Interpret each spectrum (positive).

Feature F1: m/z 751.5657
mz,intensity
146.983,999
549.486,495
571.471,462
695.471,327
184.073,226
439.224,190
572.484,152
Tentative composition C44H80O7P+. Another ion of the same compound would help confirm this. Estimated probability 0.63. RT = 9.8 min.
Annotated peaks: m/z 439.224 C23H36O6P+ | m/z 146.983 C4H4O4P+

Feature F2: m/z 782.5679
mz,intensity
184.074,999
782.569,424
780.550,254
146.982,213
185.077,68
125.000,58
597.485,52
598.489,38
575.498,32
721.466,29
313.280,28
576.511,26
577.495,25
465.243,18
Tentative composition C44H81NO8P+. Likely class: Glycerophospholipids. Estimated probability 0.70. RT = 9.8 min

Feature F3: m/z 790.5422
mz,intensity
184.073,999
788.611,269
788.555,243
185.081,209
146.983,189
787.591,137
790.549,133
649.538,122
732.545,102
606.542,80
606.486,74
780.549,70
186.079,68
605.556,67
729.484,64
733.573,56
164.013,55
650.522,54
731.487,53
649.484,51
Tentative composition C45H77NO8P+. RT = 10.8 min.
Annotated peaks: m/z 790.549 precursor | m/z 729.484 C43H70O7P+ (C2H7NO lost) | m/z 605.556 C39H73O4+ (C6H4NO4P lost) | m/z 146.983 C4H4O4P+

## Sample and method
Source: Homo sapiens
Instrument: maXis
Preparation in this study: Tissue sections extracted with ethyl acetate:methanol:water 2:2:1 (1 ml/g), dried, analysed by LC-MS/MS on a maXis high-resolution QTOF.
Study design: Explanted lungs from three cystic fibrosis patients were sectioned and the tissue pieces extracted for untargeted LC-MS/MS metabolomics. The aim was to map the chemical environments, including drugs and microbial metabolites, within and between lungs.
Material: lung tissue
Clinical group: cystic fibrosis
Extract: ethyl acetate:methanol:water 2:2:1
Study: Cystic Fibrosis Human lung tissue
MassIVE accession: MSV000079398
